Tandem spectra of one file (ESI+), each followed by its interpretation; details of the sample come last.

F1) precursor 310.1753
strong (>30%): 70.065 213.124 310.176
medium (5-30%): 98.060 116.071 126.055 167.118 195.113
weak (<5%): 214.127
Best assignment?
Likely Pro-Pro-Pro, O=C(O)C1CCCN1C(=O)C1CCCN1C(=O)C1CCCN1 or a close isomer (C15H23N3O4, [M+H]+). Estimated probability 0.79. RT = 0.6 min.
Structure candidates for C15H23N3O4 [M+H]+, most likely first: Pro-Pro-Pro, O=C(O)C1CCCN1C(=O)C1CCCN1C(=O)C1CCCN1, p=0.79 | none of these, p=0.21
Peak formulas, by exact mass: 70.065 C4H8N+ | 98.060 C5H8NO+ | 116.071 C5H10NO2+ | 126.055 C6H8NO2+ | 167.118 C9H15N2O+ | 195.113 C10H15N2O2+ | 213.124 C10H17N2O3+ loss of C5H7NO | 310.176 C15H24N3O4+ (precursor)

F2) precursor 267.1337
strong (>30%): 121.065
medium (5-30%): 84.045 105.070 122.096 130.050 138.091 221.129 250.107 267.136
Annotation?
Likely gamma-glutamyltyramine, NC(CCC(=O)NCCc1ccc(O)cc1)C(=O)O (C13H18N2O4, [M+H]+). Estimated probability 0.70. RT = 0.7 min.
Structure candidates for C13H18N2O4 [M+H]+, most likely first: gamma-glutamyltyramine, NC(CCC(=O)NCCc1ccc(O)cc1)C(=O)O, p=0.70 | NC(=O)CCC(NCCc1ccc(O)cc1)C(=O)O, p=0.03 | none of these, p=0.27
Peak formulas, by exact mass: 84.045 C4H6NO+ | 105.070 C8H9+ | 121.065 C8H9O+ (piece *CCc1ccc(O)cc1) | 122.096 C8H12N+ | 130.050 C5H8NO3+ (piece *C(=O)CCC(N)C(=O)O) | 138.091 C8H12NO+ (piece *NCCc1ccc(O)cc1) | 221.129 C12H17N2O2+ loss of CH2O2 | 250.107 C13H16NO4+ loss of NH3 | 267.136 C13H19N2O4+ (precursor)

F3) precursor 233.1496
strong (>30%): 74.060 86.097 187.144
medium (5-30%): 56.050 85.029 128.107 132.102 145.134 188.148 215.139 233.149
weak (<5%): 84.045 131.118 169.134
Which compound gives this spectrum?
C10H21N2O4+; most likely C10H20N2O4 as [M+H]+. No structure assigned. Estimated probability 0.93. RT = 0.6 min.
Structure candidates for C10H20N2O4 [M+H]+, most likely first: Threonylleucine, CC(C)CC(NC(=O)C(N)C(C)O)C(=O)O, p=0.30 | Thr-Ile, CCC(C)C(NC(=O)C(N)C(C)O)C(=O)O, p=0.10 | none of these, p=0.60
Peak formulas, by exact mass: 56.050 C3H6N+ | 74.060 C3H8NO+ | 84.045 C4H6NO+ | 85.029 C4H5O2+ | 86.097 C5H12N+ | 128.107 C7H14NO+ | 131.118 C6H15N2O+ | 132.102 C6H14NO2+ | 145.134 C7H17N2O+ loss of C3H4O3 | 169.134 C9H17N2O+ loss of CH2O2 + H2O | 187.144 C9H19N2O2+ loss of CH2O2 | 215.139 C10H19N2O3+ loss of H2O | 233.149 C10H21N2O4+ (precursor)

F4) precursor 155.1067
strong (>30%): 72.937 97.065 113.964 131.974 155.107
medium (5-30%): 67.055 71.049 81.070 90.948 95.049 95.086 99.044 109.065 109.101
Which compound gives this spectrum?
C9H15O2+; most likely C9H14O2 as [M+H]+. No structure assigned. RT = 0.6 min

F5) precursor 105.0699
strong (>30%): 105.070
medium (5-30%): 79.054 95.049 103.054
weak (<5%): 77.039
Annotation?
The ion is C8H9+. RT = 0.6 min

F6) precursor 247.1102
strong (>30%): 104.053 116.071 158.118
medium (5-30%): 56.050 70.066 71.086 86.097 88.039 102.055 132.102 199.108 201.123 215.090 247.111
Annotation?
Likely Methionylproline, CSCCC(N)C(=O)N1CCCC1C(=O)O or a close isomer (C10H18N2O3S, [M+H]+). Estimated probability 0.72. RT = 0.7 min.
Structure candidates for C10H18N2O3S [M+H]+, most likely first: Methionylproline, CSCCC(N)C(=O)N1CCCC1C(=O)O, p=0.72 | none of these, p=0.28
Peak formulas, by exact mass: 56.050 C3H6N+ | 70.066 C4H8N+ | 71.086 C5H11+ | 86.097 C5H12N+ | 88.039 C3H6NO2+ | 102.055 C4H8NO2+ | 104.053 C4H10NS+ | 116.071 C5H10NO2+ | 132.102 C6H14NO2+ | 158.118 C8H16NO2+ loss of C2H3NOS | 199.108 C9H15N2O3+ loss of CH4S | 201.123 C9H17N2O3+ loss of CH2S | 247.111 C10H19N2O3S+ (precursor)

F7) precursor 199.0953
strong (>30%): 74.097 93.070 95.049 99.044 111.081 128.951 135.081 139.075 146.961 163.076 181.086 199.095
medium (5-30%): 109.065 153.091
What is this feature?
Precursor loses H2O to 181.086, 2 H2O to 163.076, C2H4O2 to 139.075, CH2O2 + H2O to 135.081. Fragments with one fitting formula: 93.070 C7H9+. No confident formula. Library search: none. RT = 0.6 min

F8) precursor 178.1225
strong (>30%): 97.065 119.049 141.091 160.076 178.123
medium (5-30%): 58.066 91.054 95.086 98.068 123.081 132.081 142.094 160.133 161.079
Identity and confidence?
C11H16NO+; most likely C11H16NO as [M]+. No structure assigned. RT = 0.6 min

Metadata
Sample origin: Homo sapiens
Acquired on: Q Exactive
Study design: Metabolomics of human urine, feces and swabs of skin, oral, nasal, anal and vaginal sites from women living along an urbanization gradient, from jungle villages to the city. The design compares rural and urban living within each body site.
This injection: material: vagina; clinical group: healthy; method: C18 positive ESI, Q Exactive; extract: ethanol-water (9:1)
Title: Amerindians UrbanizationGradient
Keywords: feces, urine, skin, urban
